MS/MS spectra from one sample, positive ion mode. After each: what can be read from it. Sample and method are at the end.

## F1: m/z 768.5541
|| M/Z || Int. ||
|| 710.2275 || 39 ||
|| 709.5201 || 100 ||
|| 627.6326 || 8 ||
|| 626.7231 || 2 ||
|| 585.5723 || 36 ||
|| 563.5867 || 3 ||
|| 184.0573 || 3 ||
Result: Tentative composition C41H80NNaO8P+. Likely class: Glycerophospholipids. This scan alone may not settle the call. (p = 0.73). It comes off at 19.7 min.

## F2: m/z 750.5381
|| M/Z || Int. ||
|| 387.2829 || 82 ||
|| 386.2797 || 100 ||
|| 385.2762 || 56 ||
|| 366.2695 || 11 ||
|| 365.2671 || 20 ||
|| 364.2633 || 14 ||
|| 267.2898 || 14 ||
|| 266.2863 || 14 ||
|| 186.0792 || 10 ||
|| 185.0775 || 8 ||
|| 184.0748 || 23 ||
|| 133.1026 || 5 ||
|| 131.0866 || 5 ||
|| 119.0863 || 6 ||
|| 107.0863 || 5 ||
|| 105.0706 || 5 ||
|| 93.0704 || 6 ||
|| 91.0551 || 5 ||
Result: Small ions: 133.1026 C10H13+, 131.0866 C10H11+, 119.0863 C9H11+, 107.0863 C8H11+, 105.0706 C8H9+, 93.0704 C7H9+, 91.0551 C7H7+. It comes off at 19.9 min.

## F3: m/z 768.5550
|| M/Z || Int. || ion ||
|| 768.5576 || 7 || precursor ||
|| 709.4824 || 19 || C38H71NaO8P+ (loss of C3H9N) ||
|| 585.4892 || 58 ||  ||
|| 563.5071 || 44 || C36H67O4+ ||
|| 453.2408 || 4 ||  ||
|| 186.0790 || 2 ||  ||
|| 185.0781 || 9 ||  ||
|| 184.0745 || 70 ||  ||
|| 146.9828 || 100 || C2H5NaO4P+ ||
Result: Likely formula C41H80NO8P ([M+Na]+, ion C41H80NNaO8P+). Likely class: Glycerophospholipids. (p = 0.74). It comes off at 19.8 min.

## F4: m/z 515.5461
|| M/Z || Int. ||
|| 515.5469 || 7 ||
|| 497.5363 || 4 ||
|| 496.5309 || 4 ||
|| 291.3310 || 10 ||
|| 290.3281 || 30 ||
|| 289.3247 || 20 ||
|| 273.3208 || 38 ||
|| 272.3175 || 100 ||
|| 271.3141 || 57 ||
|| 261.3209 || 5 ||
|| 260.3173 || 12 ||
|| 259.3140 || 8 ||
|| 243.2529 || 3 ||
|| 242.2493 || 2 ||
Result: Likely inorganic or metal-containing ion. This scan alone may not settle the call. (p = 0.77). It comes off at 20.0 min.

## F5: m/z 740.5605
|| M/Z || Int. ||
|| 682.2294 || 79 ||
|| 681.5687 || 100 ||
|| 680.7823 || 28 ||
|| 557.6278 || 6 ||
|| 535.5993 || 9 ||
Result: Tentative composition C40H80NNaO7P+. This scan alone may not settle the call. Much of the strong signal is not assigned to this ion. It comes off at 20.0 min.

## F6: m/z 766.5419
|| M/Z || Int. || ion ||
|| 722.4482 || 3 ||  ||
|| 708.1866 || 2 ||  ||
|| 707.4880 || 69 ||  ||
|| 706.5218 || 12 || C41H73NO6P+ (loss of C2H4O2) ||
|| 625.4991 || 100 || C37H70O5P+ (loss of C6H7NO3) ||
|| 184.0240 || 4 ||  ||
Result: Tentatively the lipid PA 40:6 (C43H73O8P, [M+NH4]+). (p = 0.63). It comes off at 20.2 min.

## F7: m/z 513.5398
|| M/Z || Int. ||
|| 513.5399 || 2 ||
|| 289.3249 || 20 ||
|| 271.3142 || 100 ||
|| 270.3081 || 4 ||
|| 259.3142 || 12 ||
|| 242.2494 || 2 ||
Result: Likely inorganic or metal-containing ion. This scan alone may not settle the call. (p = 0.78). It comes off at 20.0 min.

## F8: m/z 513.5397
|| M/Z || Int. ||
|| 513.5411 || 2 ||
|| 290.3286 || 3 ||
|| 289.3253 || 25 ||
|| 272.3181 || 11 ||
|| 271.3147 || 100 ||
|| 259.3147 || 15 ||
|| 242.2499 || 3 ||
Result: Likely inorganic or metal-containing ion. This scan alone may not settle the call. (p = 0.78). It comes off at 19.9 min.

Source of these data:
Source: Homo sapiens
Mass spectrometer: LTQ Orbitrap Velos
Preparation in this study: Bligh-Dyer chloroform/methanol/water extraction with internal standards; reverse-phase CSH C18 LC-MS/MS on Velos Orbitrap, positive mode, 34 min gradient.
Strain: HEK293T
Material: cells
Time: 48 h
Treatment: viral protein NSP7 plasmid
Dataset: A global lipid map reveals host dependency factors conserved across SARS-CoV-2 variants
